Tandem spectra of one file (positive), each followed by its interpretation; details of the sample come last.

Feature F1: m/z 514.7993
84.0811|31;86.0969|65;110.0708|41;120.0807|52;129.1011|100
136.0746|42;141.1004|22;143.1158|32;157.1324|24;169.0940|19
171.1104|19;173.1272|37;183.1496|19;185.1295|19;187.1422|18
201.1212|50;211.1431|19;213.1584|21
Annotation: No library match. No formula scored well. By mass alone: 86.0969 C5H12N+, 84.0811 C5H10N+. Commonly read as 86.0969 (leucine or isoleucine immonium), 84.0811 (lysine or pipecolate immonium), though other structures fit. RT = 4.0 min

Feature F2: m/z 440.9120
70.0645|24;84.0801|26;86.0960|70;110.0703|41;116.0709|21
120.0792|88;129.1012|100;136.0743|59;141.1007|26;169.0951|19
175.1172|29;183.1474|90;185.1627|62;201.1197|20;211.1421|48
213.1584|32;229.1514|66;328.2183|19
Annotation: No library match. No formula scored well. By mass alone: 116.0709 C5H10NO2+, 110.0703 C5H8N3+, 86.0960 C5H12N+, 84.0801 C5H10N+, 70.0645 C4H8N+. Commonly read as 110.0703 (histidine immonium), 86.0960 (leucine or isoleucine immonium), 84.0801 (lysine or pipecolate immonium), though other structures fit. RT = 3.9 min

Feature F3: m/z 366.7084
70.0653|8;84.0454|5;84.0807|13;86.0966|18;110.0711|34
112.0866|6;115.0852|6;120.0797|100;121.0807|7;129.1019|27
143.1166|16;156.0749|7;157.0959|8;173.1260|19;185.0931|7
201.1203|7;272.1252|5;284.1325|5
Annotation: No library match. No formula scored well. By mass alone: 115.0852 C5H11N2O+, 86.0966 C5H12N+, 84.0807 C5H10N+, 70.0653 C4H8N+. Commonly read as 86.0966 (leucine or isoleucine immonium), though other structures fit. RT = 4.0 min

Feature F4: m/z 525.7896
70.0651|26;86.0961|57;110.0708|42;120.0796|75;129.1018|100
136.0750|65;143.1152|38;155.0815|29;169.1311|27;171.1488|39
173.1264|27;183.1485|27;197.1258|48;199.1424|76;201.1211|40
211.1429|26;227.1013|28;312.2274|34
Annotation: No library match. No formula scored well. By mass alone: 86.0961 C5H12N+, 70.0651 C4H8N+. Commonly read as 86.0961 (leucine or isoleucine immonium), 70.0651 (proline immonium), though other structures fit. RT = 4.0 min

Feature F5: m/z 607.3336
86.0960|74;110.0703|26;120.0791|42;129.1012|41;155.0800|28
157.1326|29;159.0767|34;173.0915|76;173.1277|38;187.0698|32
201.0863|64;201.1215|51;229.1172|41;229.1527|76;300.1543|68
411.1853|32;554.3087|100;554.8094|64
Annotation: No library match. No formula scored well. By mass alone: 110.0703 C5H8N3+, 86.0960 C5H12N+. Commonly read as 110.0703 (histidine immonium), 86.0960 (leucine or isoleucine immonium), though other structures fit. RT = 4.1 min

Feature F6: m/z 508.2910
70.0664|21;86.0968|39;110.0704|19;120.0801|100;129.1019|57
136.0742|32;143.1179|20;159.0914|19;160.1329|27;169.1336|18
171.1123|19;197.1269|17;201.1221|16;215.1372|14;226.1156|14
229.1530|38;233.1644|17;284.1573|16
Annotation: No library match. No formula scored well. By mass alone: 169.1336 C9H17N2O+, 143.1179 C7H15N2O+, 110.0704 C5H8N3+, 86.0968 C5H12N+. Commonly read as 110.0704 (histidine immonium), 86.0968 (leucine or isoleucine immonium), though other structures fit. RT = 4.1 min

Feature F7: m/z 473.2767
86.0963|72 "C5H12N+";110.0707|26 "C5H8N3+";120.0801|88;129.1017|61;136.0750|30 "C8H10NO+"
143.1161|39;155.0801|26 "C7H11N2O2+";159.0908|26 "C10H11N2+";185.0920|24 "C8H13N2O3+";198.0874|25 "C8H12N3O3+"
200.1376|27 "C9H18N3O2+";201.1227|100 "C9H17N2O3+";217.1351|37 "C10H21N2OS+";229.1187|47 "C10H17N2O4+";229.1531|71 "C11H21N2O3+"
245.1842|22 "C12H25N2O3+";263.1376|28 "C14H19N2O3+";328.1930|21 "C17H30NO3S+"
Annotation: Best ion formula, uncertain: C22H41N4O5S+. A better scan would help confirm this. (p = 0.60). RT = 4.1 min

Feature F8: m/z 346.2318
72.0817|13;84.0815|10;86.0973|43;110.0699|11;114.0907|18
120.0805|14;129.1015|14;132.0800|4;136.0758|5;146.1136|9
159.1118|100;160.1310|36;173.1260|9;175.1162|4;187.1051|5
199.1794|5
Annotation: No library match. No formula scored well. By mass alone: 136.0758 C8H10NO+, 84.0815 C5H10N+. RT = 4.0 min

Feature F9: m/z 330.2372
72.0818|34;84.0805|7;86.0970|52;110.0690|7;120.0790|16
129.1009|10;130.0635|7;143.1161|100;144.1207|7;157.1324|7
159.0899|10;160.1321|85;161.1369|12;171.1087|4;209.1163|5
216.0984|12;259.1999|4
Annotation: Best ion formula, uncertain: C16H32N3O4+. The call may need more than this one scan. RT = 4.1 min

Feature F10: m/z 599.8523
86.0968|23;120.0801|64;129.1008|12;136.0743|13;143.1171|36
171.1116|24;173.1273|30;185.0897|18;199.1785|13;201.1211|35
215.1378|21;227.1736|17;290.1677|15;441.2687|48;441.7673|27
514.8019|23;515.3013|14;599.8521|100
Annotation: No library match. No formula scored well. By mass alone: 86.0968 C5H12N+. Commonly read as 86.0968 (leucine or isoleucine immonium), though other structures fit. RT = 4.0 min

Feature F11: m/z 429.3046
72.0805|12 "C4H10N+";86.0964|84 "C5H12N+";110.0707|24 "C5H8N3+";120.0799|31;129.1010|34
132.1013|24 "C6H14NO2+";136.0763|14 "C8H10NO+";143.1163|10;157.1323|26 "C8H17N2O+";171.1483|15 "C9H19N2O+"
185.1276|25 "C9H17N2O2+";185.1635|11 "C10H21N2O+";199.1413|13;199.1794|100 "C11H23N2O+";200.1819|13
203.1376|25 "C9H19N2O3+";227.1742|36 "C12H23N2O2+";257.1845|21 "C13H25N2O3+"
Annotation: Best ion formula, uncertain: C21H41N4O5+. (p = 0.80). RT = 4.1 min

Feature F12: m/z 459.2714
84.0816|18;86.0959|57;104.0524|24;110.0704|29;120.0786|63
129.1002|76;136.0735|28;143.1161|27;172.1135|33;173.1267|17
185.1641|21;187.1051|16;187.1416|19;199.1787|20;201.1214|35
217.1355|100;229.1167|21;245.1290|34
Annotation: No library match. No formula scored well. By mass alone: 110.0704 C5H8N3+, 86.0959 C5H12N+, 84.0816 C5H10N+. Commonly read as 110.0704 (histidine immonium), 86.0959 (leucine or isoleucine immonium), 84.0816 (lysine or pipecolate immonium), though other structures fit. RT = 4.0 min

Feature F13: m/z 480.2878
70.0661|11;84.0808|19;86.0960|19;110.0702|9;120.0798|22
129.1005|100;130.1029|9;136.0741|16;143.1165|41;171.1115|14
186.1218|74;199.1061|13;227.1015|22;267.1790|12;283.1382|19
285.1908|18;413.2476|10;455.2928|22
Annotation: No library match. No formula scored well. By mass alone: 110.0702 C5H8N3+, 86.0960 C5H12N+, 84.0808 C5H10N+. Commonly read as 86.0960 (leucine or isoleucine immonium), 84.0808 (lysine or pipecolate immonium), though other structures fit. RT = 4.0 min

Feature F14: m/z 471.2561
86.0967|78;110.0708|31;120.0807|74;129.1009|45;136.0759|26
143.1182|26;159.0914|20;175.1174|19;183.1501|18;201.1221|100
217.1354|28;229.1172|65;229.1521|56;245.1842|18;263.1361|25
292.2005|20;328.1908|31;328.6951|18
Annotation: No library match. No formula scored well. By mass alone: 143.1182 C7H15N2O+, 136.0759 C8H10NO+, 86.0967 C5H12N+. Commonly read as 136.0759 (tyrosine immonium), 86.0967 (leucine or isoleucine immonium), though other structures fit. RT = 4.1 min

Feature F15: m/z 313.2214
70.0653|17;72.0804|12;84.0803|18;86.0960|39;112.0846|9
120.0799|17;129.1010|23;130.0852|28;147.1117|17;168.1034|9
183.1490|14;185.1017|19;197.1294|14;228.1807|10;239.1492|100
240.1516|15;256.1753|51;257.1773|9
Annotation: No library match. No formula scored well. By mass alone: 147.1117 C6H15N2O2+, 86.0960 C5H12N+, 84.0803 C5H10N+, 72.0804 C4H10N+, 70.0653 C4H8N+. Commonly read as 86.0960 (leucine or isoleucine immonium), 84.0803 (lysine or pipecolate immonium), 70.0653 (proline immonium), though other structures fit. RT = 4.0 min

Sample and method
Source given for the study: food metagenome
MS platform: maXis
Preparation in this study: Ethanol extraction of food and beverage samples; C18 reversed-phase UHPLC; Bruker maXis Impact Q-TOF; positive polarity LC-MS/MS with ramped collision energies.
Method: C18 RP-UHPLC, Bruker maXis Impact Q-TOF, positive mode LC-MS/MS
Extract: ethanol
Material: food and beverage
Project: Global Foodomics dataset 3500
